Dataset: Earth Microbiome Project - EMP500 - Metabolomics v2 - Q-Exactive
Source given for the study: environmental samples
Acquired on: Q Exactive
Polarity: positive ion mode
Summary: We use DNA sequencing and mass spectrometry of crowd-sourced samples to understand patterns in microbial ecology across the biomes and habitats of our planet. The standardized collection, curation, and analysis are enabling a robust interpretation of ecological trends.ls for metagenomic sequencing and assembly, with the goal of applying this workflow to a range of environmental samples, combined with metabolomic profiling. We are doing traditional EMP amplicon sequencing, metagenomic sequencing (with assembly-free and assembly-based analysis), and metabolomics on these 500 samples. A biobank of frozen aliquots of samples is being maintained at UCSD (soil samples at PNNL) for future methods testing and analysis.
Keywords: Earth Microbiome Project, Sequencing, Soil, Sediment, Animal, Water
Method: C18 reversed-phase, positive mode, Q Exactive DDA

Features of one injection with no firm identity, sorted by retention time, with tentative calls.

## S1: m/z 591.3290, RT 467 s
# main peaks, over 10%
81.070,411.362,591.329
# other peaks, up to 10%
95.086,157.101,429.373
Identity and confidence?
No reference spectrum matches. Ranked ion formulas (unconfirmed): C34H48NaO7+ (score 0.29, explains 94%). By mass alone: 81.070 C6H9+.

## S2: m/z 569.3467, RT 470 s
# main peaks, over 10%
57.070 [C4H9+],69.070 [C5H9+],81.070 [C6H9+],95.086 [C7H11+],109.101 [C8H13+],125.060 [C7H9O2+],137.132 [C10H17+],343.154 [C20H23O5+]
# other peaks, up to 10%
67.055 [C5H7+],83.049 [C5H7O+],93.070 [C7H9+],107.085 [C8H11+],123.117,135.117,313.144 [C19H21O4+],315.159 [C19H23O4+],383.185 [C23H27O5+],401.196 [C23H29O6+]
What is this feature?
Ion formula probably C34H49O7+.

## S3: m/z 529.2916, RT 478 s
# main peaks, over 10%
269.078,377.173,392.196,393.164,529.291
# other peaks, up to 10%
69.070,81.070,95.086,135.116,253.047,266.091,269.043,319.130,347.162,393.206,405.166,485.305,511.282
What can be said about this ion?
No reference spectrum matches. Formula: undetermined. Neutral losses: H2O to 511.282. By mass alone: 95.086 C7H11+, 81.070 C6H9+, 69.070 C5H9+.

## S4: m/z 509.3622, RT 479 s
# main peaks, over 10%
69.070 [C5H9+],81.070 [C6H9+],83.086 [C6H11+],95.086 [C7H11+],107.085 [C8H11+],109.101 [C8H13+],123.117,135.117,137.132 [C10H17+],167.107 [C10H15O2+],189.091 [C12H13O2+],207.101 [C12H15O3+],209.117 [C12H17O3+],219.102 [C13H15O3+],337.141,369.167,407.294 [C28H39O2+],509.362 [C33H49O4+ (precursor)]
Annotation?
Ion formula probably C33H49O4+.

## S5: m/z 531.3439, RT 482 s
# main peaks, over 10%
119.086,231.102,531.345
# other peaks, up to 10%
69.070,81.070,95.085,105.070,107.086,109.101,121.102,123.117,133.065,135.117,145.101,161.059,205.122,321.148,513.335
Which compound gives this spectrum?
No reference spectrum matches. Ranked ion formulas (unconfirmed): C33H48NaO4+ (score 0.11, explains 92%). By mass alone: 145.101 C11H13+, 119.086 C9H11+, 109.101 C8H13+, 107.086 C8H11+, 105.070 C8H9+, 95.085 C7H11+, 81.070 C6H9+, 69.070 C5H9+.

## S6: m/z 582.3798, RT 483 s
# main peaks, over 10%
60.045 [C2H6NO+],67.055 [C5H7+],69.070 [C5H9+],81.070 [C6H9+],84.081 [C5H10N+],85.028 [C4H5O2+],93.070 [C7H9+],95.086 [C7H11+],107.086 [C8H11+],109.101 [C8H13+],121.101,123.117,135.117,189.127 [C13H17O+]
# other peaks, up to 10%
137.133 [C10H17+],159.118 [C12H15+],247.096 [C14H15O4+],285.184
Identity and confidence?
Ion formula probably C35H52NO6+.

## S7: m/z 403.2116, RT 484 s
# main peaks, over 10%
229.086 [C14H13O3+],243.102 [C15H15O3+],247.097 [C14H15O4+],293.175 [C17H25O4+],403.211 [C23H31O6+ (precursor)]
# other peaks, up to 10%
69.070 [C5H9+],135.117,197.044 [C9H9O5+],201.091 [C13H13O2+],205.050 [C11H9O4+],205.086 [C12H13O3+],211.060 [C10H11O5+],215.070 [C13H11O3+],221.045,258.125,290.115,301.143 [C18H21O4+],385.271
What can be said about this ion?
Ion C23H31O6+, likely [M+H]+ of C23H30O6; structure open.

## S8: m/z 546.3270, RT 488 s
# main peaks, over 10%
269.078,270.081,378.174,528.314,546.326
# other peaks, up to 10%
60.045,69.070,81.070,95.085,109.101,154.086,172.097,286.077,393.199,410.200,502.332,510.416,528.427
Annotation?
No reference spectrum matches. Formula: undetermined. By mass alone: 172.097 C8H14NO3+, 154.086 C8H12NO2+, 109.101 C8H13+, 95.085 C7H11+, 81.070 C6H9+, 69.070 C5H9+, 60.045 C2H6NO+.

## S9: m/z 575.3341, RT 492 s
# main peaks, over 10%
254.055 [C13H11NaO4+•],423.178 [C23H28NaO6+],575.334 [C34H48NaO6+ (precursor)]
# other peaks, up to 10%
69.070 [C5H9+],81.070 [C6H9+],93.070 [C7H9+],95.085 [C7H11+],109.101 [C8H13+],137.096 [C9H13O+],253.047 [C13H10NaO4+],255.063 [C13H12NaO4+],285.074 [C14H14NaO5+],286.081 [C14H15NaO5+•],299.090,379.189 [C22H28NaO4+],391.152 [C22H24NaO5+],395.184 [C22H28NaO5+],407.183 [C23H28NaO5+]
Identity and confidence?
Ion formula probably C34H48NaO6+.

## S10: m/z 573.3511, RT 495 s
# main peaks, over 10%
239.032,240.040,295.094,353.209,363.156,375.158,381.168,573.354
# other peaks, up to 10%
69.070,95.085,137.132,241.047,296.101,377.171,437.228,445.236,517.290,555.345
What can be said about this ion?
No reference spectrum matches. Formula: undetermined. By mass alone: 137.132 C10H17+, 95.085 C7H11+, 69.070 C5H9+.

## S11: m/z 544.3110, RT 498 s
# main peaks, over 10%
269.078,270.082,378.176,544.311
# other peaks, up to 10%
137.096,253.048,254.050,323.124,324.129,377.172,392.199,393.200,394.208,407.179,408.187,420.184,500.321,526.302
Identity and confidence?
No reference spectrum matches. Formula: undetermined. By mass alone: 137.096 C9H13O+.

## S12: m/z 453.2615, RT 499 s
# main peaks, over 10%
331.224 [C19H32NaO3+],453.261 [C26H38NaO5+ (precursor)]
# other peaks, up to 10%
67.055,69.070 [C5H9+],81.070 [C6H9+],83.086,93.070 [C7H9+],95.086 [C7H11+],107.085 [C8H11+],109.101 [C8H13+],119.085 [C9H11+],121.101,123.117,135.117,147.117,247.096 [C14H15O4+],435.326
What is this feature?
Ion C26H38NaO5+, likely [M+Na]+ of C26H38O5; structure open.

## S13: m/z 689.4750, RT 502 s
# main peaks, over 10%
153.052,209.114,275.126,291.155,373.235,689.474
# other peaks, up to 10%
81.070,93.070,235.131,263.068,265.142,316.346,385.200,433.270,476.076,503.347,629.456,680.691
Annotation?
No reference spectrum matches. Formula: undetermined. By mass alone: 93.070 C7H9+, 81.070 C6H9+.

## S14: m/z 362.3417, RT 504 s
# main peaks, over 10%
70.065 [C4H8N+],72.081 [C4H10N+],98.060 [C5H8NO+],362.342 [C24H44NO+ (precursor)]
# other peaks, up to 10%
55.055 [C4H7+],69.070 [C5H9+],81.070 [C6H9+],83.086 [C6H11+],95.086 [C7H11+],140.107 [C8H14NO+],154.123 [C9H16NO+],168.138 [C10H18NO+],182.154,210.185
What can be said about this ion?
Tentatively the lipid FA 20:2 amide of pyrrolidine (C24H43NO, [M+H]+).

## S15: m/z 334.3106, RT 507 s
# main peaks, over 10%
72.081 [C4H10N+],95.086 [C7H11+],98.060 [C5H8NO+],274.152,292.162,334.310 [C22H40NO+ (precursor)]
# other peaks, up to 10%
55.055 [C4H7+],57.070 [C4H9+],67.055 [C5H7+],69.070 [C5H9+],81.070 [C6H9+],83.086 [C6H11+],109.101 [C8H13+],121.101,246.157,288.167,291.160,316.163
What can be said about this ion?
Ion formula probably C22H40NO+. Likely class: Pyrrolidines.

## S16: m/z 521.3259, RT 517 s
# main peaks, over 10%
57.070 [C4H9+],67.055 [C5H7+],69.070 [C5H9+],81.070 [C6H9+],93.070 [C7H9+],95.086 [C7H11+],107.086 [C8H11+],109.101 [C8H13+],135.117,137.133 [C10H17+],247.096 [C14H15O4+],261.076 [C14H13O5+],297.112 [C18H17O4+],299.128 [C18H19O4+],367.191 [C23H27O4+]
# other peaks, up to 10%
121.101,151.112 [C10H15O+],480.353
Best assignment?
Ion formula probably C31H46NaO5+. This ion alone may not settle the call.

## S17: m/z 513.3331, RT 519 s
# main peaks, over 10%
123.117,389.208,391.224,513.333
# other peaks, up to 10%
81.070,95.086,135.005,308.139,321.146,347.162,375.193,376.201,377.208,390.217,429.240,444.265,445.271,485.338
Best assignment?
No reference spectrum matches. Ranked ion formulas (unconfirmed): C28H50O6P+ (score 0.14, explains 92%). Neutral losses: CO to 485.338, C5H8 to 445.271. By mass alone: 95.086 C7H11+, 81.070 C6H9+.

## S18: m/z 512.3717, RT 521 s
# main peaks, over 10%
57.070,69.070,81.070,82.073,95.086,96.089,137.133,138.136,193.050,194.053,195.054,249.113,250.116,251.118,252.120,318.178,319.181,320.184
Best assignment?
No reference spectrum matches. Formula: undetermined. By mass alone: 137.133 C10H17+, 95.086 C7H11+, 81.070 C6H9+, 69.070 C5H9+, 57.070 C4H9+.

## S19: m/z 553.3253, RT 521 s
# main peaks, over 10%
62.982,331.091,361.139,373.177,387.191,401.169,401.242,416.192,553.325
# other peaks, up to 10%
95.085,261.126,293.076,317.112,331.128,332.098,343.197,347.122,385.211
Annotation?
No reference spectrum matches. Ranked ion formulas (unconfirmed): C30H46N2NaO6+ (score 0.10, explains 89%). By mass alone: 95.085 C7H11+.

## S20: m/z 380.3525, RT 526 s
# main peaks, over 10%
70.065 [C4H8N+],72.081 [C4H10N+],95.086 [C7H11+],98.060 [C5H8NO+],281.283 [C19H37O+ (loss of C5H9NO)],362.341 [C24H44NO+ (loss of H2O)],380.353 [C24H46NO2+ (precursor)]
# other peaks, up to 10%
55.055,69.070 [C5H9+],71.049,81.070 [C6H9+],83.086 [C6H11+],97.102 [C7H13+],109.101 [C8H13+],123.117,277.274,283.316,309.280
Best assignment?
Tentatively the lipid FA 20:1;O amide of pyrrolidine (C24H45NO2, [M+H]+).

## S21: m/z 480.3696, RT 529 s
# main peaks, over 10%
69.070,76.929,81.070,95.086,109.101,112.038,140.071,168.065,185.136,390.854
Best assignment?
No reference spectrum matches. Formula: undetermined. By mass alone: 168.065 C8H10NO3+, 140.071 C7H10NO2+, 109.101 C8H13+, 95.086 C7H11+, 81.070 C6H9+, 69.070 C5H9+.

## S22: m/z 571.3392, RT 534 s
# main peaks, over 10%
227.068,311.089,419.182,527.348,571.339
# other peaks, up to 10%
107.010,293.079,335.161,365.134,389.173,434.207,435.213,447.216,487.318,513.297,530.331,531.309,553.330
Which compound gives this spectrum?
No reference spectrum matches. Ranked ion formulas (unconfirmed): C35H48NaO5+ (score 0.30, explains 89%). Neutral losses: CO2 to 527.348.

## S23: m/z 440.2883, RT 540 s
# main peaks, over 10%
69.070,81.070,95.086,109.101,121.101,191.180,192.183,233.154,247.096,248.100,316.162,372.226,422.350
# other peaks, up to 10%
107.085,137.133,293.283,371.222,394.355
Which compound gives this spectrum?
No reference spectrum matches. Formula: undetermined. Neutral losses: C5H8 to 372.226. By mass alone: 137.133 C10H17+, 109.101 C8H13+, 107.085 C8H11+, 95.086 C7H11+, 81.070 C6H9+, 69.070 C5H9+.

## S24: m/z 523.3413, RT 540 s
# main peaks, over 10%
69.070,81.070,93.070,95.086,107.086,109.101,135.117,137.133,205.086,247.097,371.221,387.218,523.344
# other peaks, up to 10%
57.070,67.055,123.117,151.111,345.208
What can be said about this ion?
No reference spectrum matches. Ranked ion formulas (unconfirmed): C33H47O5+ (score 0.75, explains 91%). Assuming C33H47O5+: main product ions: 387.218 C23H31O5+, 371.221 C23H31O4+, 247.097 C14H15O4+, 205.086 C12H13O3+, 151.111 C10H15O+, 137.133 C10H17+, 109.101 C8H13+, 107.086 C8H11+, 95.086 C7H11+, 93.070 C7H9+, 81.070 C6H9+, 69.070 C5H9+, 67.055 C5H7+, 57.070 C4H9+.

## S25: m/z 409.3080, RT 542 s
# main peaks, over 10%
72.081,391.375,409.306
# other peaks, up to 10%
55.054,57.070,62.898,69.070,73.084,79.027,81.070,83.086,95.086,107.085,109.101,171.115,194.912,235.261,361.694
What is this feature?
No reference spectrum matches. Formula: undetermined. By mass alone: 109.101 C8H13+, 107.085 C8H11+, 95.086 C7H11+, 83.086 C6H11+, 81.070 C6H9+, 72.081 C4H10N+, 69.070 C5H9+, 57.070 C4H9+, 55.054 C4H7+.
